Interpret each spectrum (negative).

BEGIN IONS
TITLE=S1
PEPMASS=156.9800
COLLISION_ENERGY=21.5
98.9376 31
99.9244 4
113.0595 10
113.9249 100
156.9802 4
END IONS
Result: Reads as inorganic or metal-containing ion. (p = 0.80). tR 40.7 min.

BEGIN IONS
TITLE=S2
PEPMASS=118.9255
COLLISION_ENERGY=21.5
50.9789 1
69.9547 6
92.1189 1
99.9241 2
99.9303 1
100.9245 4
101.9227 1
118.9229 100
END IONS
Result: Reads as inorganic or metal-containing ion. (p = 0.80). tR 40.7 min.

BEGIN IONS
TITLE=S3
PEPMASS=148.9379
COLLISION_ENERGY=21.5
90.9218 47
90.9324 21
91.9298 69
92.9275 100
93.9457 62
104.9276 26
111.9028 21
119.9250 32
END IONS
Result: Reads as inorganic or metal-containing ion. (p = 0.80) The spectrum may be mixed. tR 40.7 min.

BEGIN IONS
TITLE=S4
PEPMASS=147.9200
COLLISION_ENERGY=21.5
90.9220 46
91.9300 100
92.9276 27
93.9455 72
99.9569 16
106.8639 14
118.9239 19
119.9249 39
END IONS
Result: Reads as inorganic or metal-containing ion. (p = 0.80). tR 40.6 min.

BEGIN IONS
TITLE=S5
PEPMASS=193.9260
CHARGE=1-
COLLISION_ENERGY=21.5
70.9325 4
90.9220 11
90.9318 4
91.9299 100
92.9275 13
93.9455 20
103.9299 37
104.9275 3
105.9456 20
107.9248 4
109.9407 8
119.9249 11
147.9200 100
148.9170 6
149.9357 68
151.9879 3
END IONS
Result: Reads as inorganic or metal-containing ion. (p = 0.80). tR 40.7 min.

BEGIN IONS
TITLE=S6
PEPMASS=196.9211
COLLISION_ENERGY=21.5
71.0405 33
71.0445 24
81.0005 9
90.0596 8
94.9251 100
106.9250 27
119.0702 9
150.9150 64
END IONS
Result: Reads as inorganic or metal-containing ion. A better scan would help confirm this. (p = 0.78). tR 40.7 min.

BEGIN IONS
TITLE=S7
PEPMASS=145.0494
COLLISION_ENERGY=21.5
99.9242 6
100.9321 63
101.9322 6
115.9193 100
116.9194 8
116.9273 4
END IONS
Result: Reads as inorganic or metal-containing ion. (p = 0.80) The spectrum may be mixed. tR 40.6 min.

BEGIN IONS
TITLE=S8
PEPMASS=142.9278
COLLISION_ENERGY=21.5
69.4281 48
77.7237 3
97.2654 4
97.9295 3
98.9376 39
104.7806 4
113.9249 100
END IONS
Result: Reads as inorganic or metal-containing ion. A better scan would help confirm this. (p = 0.78). tR 40.6 min.

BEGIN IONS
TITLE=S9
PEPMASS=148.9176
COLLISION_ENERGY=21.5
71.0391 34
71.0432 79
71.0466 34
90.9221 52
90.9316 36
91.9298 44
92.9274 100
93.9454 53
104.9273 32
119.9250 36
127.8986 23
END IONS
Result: Reads as inorganic or metal-containing ion. (p = 0.80). tR 40.6 min.

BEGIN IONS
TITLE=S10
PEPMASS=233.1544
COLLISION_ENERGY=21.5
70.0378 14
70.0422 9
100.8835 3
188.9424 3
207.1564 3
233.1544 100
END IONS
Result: Best ion formula, uncertain: C15H21O2-. tR 40.6 min.

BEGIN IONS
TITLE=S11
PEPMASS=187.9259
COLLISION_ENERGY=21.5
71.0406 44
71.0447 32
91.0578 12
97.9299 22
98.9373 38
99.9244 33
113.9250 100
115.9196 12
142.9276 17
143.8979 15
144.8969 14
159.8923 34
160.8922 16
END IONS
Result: Reads as inorganic or metal-containing ion. (p = 0.80). tR 40.7 min.

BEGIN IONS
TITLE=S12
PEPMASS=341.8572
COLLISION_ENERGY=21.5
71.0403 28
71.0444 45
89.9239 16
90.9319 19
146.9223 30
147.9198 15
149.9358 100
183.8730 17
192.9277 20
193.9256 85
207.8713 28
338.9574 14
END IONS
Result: Reads as inorganic or metal-containing ion. (p = 0.80). tR 40.6 min.

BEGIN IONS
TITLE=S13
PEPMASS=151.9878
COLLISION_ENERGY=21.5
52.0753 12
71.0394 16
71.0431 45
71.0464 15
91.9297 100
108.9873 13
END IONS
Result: Reads as inorganic or metal-containing ion. (p = 0.80). tR 40.6 min.

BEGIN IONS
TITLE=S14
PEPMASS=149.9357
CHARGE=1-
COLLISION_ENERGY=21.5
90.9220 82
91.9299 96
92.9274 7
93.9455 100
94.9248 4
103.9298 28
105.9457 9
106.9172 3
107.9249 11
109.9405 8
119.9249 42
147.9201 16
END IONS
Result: Reads as inorganic or metal-containing ion. (p = 0.80). tR 40.7 min.

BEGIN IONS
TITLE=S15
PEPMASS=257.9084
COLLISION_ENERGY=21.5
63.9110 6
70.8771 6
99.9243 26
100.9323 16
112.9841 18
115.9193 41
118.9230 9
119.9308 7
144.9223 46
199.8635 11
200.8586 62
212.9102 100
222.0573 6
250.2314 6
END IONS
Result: Reads as inorganic or metal-containing ion. (p = 0.80). tR 40.6 min.

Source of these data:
Organism: Solanum lycopersicum
Instrument: Thermo Q Exactive Plus Orbitrap
Sample: method: C30 reversed phase, negative mode; extract: isopropanol/chloroform/methanol lipid extraction; strain: Moneymaker; material: roots; treatment: control (no waterlogging)
Project: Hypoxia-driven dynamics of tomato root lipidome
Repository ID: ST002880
